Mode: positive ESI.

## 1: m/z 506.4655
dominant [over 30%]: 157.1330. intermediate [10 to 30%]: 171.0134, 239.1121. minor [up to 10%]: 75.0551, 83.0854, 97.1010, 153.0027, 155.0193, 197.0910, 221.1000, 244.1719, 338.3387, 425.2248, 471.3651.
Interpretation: Small ions: 157.1330 C8H17N2O+, 75.0551 C2H7N2O+. No formula scored well. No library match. tR 720 s.

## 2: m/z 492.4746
dominant [over 30%]: 81.0696 [C6H9+], 95.0852 [C7H11+], 97.1008 [C7H13+], 109.1007 [C8H13+], 475.4506. intermediate [10 to 30%]: 83.0854 [C6H11+], 111.1165 [C8H15+], 121.1006 [C9H13+], 123.1162 [C9H15+], 210.1840 [C13H24NO+], 211.1881, 457.4400, 474.4665. minor [up to 10%]: 79.0540 [C6H7+], 107.0847 [C8H11+], 125.1323 [C9H17+], 135.1160 [C10H15+], 147.1173, 177.1640, 227.1614, 356.8531, 492.4711 [C32H62NO2+ precursor].
Interpretation: Ion formula probably C32H62NO2+. tR 720 s.

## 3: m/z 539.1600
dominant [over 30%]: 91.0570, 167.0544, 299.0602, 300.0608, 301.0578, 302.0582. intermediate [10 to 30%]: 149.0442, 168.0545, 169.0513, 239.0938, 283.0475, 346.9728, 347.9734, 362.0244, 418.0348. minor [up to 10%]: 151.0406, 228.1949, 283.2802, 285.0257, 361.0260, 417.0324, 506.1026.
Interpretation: Small ions: 168.0545 C10H6N3+, 149.0442 C5H9O5+. No formula scored well. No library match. tR 721 s.

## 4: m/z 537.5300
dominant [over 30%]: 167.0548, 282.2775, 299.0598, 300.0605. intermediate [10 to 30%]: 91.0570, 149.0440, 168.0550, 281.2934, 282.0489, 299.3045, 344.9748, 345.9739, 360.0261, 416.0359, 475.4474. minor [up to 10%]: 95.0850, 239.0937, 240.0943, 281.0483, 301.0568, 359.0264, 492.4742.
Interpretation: Likely formula C34H68N2O2 ([M+H]+, ion C34H69N2O2+). Some main peaks are unassigned, so the spectrum may be mixed. tR 723 s.

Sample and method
Source given for the study: environmental samples
Mass spectrometer: Q Exactive
Sample: method: C18 reverse phase, positive mode, Q Exactive; extract: solid phase extraction (PPL), methanol; setting: Amazon rain-forest soil; material: soil dissolved organic matter
Dataset: Soil DOM
Tags: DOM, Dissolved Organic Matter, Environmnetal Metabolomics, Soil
